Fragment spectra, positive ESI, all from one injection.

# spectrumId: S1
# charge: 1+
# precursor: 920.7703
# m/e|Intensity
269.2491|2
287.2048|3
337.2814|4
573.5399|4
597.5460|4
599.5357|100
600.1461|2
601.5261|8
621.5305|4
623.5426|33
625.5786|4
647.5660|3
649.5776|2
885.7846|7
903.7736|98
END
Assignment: Ion formula probably C59H102NO6+. RT 1606 s.

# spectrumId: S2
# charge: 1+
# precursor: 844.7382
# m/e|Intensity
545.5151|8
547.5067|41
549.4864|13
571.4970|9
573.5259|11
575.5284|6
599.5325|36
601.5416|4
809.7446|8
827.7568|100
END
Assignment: Ion formula C53H98NO6+; adduct and structure open. A better scan would help confirm this. RT 1612 s.

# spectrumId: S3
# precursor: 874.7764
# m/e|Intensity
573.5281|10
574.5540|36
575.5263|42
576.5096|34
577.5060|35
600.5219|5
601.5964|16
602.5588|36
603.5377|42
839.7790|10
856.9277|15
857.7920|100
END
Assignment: Ion formula probably C55H102NO6+. What was isolated is the M+2 isotope of that ion. RT 1636 s.

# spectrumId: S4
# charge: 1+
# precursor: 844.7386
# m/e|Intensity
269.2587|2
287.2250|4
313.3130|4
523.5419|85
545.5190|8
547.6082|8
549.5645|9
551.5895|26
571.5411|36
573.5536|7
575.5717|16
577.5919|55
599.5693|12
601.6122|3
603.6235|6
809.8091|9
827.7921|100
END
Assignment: Ion formula probably C53H98NO6+. RT 1628 s.

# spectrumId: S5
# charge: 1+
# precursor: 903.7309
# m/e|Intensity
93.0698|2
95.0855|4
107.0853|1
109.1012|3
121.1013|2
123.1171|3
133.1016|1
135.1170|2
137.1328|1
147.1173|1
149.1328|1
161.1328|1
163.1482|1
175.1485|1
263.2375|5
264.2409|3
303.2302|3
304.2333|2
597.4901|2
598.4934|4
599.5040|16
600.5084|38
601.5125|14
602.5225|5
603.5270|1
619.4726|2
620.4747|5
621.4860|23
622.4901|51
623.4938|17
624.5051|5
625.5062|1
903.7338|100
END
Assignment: By mass alone: 109.1012 C8H13+, 95.0855 C7H11+. RT 1615 s.

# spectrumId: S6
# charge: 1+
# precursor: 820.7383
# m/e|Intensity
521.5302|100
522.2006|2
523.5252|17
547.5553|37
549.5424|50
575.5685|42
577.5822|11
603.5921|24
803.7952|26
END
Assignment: Ion formula probably C51H98NO6+. RT 1632 s.

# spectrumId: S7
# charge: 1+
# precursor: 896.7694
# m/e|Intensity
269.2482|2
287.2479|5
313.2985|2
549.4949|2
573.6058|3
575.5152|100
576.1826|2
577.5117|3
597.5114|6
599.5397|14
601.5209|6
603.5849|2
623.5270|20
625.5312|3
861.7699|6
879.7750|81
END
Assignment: Ion formula C57H102NO6+; adduct and structure open. RT 1630 s.

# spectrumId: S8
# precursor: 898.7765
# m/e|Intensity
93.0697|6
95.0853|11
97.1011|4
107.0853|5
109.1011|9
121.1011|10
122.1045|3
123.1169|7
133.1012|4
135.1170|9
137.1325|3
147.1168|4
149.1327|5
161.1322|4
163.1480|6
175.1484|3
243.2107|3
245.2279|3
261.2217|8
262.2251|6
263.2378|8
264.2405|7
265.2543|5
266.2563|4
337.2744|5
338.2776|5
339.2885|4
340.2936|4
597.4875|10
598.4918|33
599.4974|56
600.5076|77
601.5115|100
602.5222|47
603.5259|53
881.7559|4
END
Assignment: Ion formula C57H102NO6+; adduct and structure open. What was isolated is the M+2 isotope of that ion. RT 1621 s.

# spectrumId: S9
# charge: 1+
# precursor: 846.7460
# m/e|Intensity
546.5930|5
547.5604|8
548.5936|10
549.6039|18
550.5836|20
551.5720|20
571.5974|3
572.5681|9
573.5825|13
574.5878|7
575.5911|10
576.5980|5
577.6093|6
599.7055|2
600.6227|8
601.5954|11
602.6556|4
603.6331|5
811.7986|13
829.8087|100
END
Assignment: Ion formula probably C53H98NO6+. What was isolated is the M+2 isotope of that ion. RT 1617 s.

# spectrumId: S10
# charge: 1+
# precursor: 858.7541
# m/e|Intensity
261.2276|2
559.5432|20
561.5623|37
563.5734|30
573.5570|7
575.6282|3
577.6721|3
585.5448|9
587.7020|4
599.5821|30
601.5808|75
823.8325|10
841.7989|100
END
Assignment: Ion formula probably C54H100NO6+. A better scan would help confirm this. RT 1632 s.

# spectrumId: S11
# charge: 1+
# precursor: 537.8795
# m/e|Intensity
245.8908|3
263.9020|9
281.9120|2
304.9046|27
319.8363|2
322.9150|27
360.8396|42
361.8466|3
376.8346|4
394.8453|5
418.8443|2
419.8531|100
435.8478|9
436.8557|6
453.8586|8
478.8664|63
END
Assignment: Reads as inorganic or metal-containing ion. Estimated probability 0.80. RT 1626 s.

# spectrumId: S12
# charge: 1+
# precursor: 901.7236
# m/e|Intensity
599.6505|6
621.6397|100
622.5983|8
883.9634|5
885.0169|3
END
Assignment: Ion formula C57H98NaO6+; adduct and structure open. A better scan would help confirm this. RT 1613 s.

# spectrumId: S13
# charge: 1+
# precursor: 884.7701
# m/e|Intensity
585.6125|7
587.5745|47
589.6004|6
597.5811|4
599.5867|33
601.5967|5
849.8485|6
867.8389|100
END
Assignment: Ion formula probably C56H102NO6+. Much of the strong signal is not assigned to this ion. RT 1626 s.

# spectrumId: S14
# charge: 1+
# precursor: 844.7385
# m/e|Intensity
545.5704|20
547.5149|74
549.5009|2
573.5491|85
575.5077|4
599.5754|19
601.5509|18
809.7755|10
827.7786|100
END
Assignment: Ion formula C53H98NO6+; adduct and structure open. A better scan would help confirm this. RT 1604 s.

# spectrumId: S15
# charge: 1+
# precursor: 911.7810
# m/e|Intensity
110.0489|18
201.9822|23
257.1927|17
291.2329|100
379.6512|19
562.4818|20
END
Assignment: Ion formula probably C57H103N2O6+. This ion alone may not settle the call. Estimated probability 0.78. RT 1611 s.
Peak formulas, by exact mass: m/z 562.4818 C35H64NO4+; m/z 291.2329 C19H31O2+

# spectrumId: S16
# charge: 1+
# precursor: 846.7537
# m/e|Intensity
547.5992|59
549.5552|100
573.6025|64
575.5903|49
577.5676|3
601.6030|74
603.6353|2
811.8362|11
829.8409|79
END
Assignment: Ion formula C53H100NO6+; adduct and structure open. A better scan would help confirm this. RT 1634 s.

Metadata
Organism or sample type: Homo sapiens
Mass spectrometer: LTQ Velos ETD
Sample metadata: clinical group: undiagnosed disease network participant (proband or relative); method: LC-MS/MS lipidomics positive mode; material: blood plasma
Title: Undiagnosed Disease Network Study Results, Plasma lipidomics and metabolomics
